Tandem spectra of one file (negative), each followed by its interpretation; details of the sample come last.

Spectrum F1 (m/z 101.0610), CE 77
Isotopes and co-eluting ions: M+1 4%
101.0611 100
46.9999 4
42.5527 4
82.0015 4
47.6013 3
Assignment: Composition C5H9O2-; not identified further. A better scan would help confirm this. It comes off at 28 s.

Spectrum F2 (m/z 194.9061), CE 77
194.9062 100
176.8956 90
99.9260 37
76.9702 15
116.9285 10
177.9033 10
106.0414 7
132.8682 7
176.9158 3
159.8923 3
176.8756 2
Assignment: Likely inorganic or metal-containing ion. It comes off at 28 s.

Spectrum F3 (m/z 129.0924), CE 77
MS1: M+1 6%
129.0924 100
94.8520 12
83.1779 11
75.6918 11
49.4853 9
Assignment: Composition C7H13O2-; not identified further. A better scan would help confirm this. It comes off at 29 s.

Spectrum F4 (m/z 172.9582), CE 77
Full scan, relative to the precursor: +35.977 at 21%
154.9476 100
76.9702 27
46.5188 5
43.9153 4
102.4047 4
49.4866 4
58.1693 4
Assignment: Best ion formula, uncertain: C2H5O5S2-. A better scan would help confirm this. It comes off at 29 s.
Peak assignments: m/z 76.9702 CHO2S- (loss of CH4O3S) | m/z 154.9476 C2H3O4S2- (loss of H2O)

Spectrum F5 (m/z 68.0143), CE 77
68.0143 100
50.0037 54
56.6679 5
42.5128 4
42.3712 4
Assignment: C3H2NO-; most likely C3H3NO as [M-H]-. No structure assigned. A better scan would help confirm this. It comes off at 29 s.
Peak assignments: m/z 50.0037 C3N- (loss of H2O) | m/z 68.0143 C3H2NO- precursor

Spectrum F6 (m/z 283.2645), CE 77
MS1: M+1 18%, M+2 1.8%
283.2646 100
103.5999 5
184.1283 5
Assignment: Best ion formula, uncertain: C18H35O2-. A better scan would help confirm this. It comes off at 30 s.

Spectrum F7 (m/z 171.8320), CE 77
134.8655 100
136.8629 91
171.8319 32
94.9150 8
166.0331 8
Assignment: Likely inorganic or metal-containing ion. A better scan would help confirm this. It comes off at 30 s.

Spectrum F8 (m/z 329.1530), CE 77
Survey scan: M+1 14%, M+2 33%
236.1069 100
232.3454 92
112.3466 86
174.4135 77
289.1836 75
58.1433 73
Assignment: Best ion formula, uncertain: C17H26ClO4-. A better scan would help confirm this. Much of the strong signal is not assigned to this ion. It comes off at 30 s.

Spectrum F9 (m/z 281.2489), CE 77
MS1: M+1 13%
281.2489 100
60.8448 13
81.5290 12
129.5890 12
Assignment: Composition C18H33O2-; not identified further. A better scan would help confirm this. It comes off at 30 s.

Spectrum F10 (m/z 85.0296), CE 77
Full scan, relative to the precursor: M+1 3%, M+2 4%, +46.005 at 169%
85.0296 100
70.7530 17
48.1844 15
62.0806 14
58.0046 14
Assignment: Best ion formula, uncertain: C4H5O2-. A better scan would help confirm this. It comes off at 30 s.

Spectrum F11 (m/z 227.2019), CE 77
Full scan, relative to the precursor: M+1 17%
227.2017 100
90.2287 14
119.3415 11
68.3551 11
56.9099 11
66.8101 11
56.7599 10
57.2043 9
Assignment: Composition C14H27O2-; not identified further. A better scan would help confirm this. It comes off at 30 s.

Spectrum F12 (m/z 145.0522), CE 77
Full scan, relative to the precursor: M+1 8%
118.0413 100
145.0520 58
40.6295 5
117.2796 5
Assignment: C7H5N4-; most likely C7H6N4 as [M-H]-. No structure assigned. A better scan would help confirm this. It comes off at 30 s.
Peak assignments: m/z 118.0413 C6H4N3- (loss of HCN) | m/z 145.0520 C7H5N4- precursor

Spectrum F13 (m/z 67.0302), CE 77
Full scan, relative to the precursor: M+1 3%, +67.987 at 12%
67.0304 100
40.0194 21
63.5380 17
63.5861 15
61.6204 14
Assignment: Composition C3H3N2-; not identified further. A better scan would help confirm this. It comes off at 31 s.

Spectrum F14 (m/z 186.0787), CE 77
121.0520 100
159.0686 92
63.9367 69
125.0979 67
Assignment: C9H8N5-; most likely C9H9N5 as [M-H]-. No structure assigned. The spectrum may be mixed. It comes off at 31 s.
Peak assignments: m/z 121.0520 C5H5N4- (loss of C4H3N) | m/z 159.0686 C8H7N4- (loss of HCN)

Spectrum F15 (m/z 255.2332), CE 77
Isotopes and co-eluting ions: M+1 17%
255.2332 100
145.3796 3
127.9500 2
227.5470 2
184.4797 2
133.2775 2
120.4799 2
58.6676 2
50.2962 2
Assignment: Best ion formula, uncertain: C16H31O2-. A better scan would help confirm this. It comes off at 32 s.

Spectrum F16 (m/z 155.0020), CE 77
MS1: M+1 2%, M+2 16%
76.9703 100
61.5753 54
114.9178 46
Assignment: Best ion formula, uncertain: C3H7O5S-. A better scan would help confirm this. It comes off at 32 s.
Peak assignments: m/z 76.9703 CHO2S- (loss of C2H6O3)

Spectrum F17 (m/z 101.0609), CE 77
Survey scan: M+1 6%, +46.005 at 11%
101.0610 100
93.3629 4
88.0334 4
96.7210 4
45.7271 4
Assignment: Composition C5H9O2-; not identified further. A better scan would help confirm this. It comes off at 32 s.

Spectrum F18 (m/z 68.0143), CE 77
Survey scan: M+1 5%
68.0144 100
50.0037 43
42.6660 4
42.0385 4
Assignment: C3H2NO-; most likely C3H3NO as [M-H]-. No structure assigned. A better scan would help confirm this. It comes off at 33 s.
Peak assignments: m/z 50.0037 C3N- (loss of H2O) | m/z 68.0144 C3H2NO- precursor

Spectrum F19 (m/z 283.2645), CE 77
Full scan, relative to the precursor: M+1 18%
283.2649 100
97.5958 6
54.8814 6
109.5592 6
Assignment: Best ion formula, uncertain: C18H35O2-. A better scan would help confirm this. It comes off at 33 s.

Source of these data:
Sample origin: Escherichia coli
Instrument: Thermo Orbitrap Exploris 240
Material: bacterial cell pellet
Time: 4 h
Dose: 4x MIC
Strain: clinical isolate
Data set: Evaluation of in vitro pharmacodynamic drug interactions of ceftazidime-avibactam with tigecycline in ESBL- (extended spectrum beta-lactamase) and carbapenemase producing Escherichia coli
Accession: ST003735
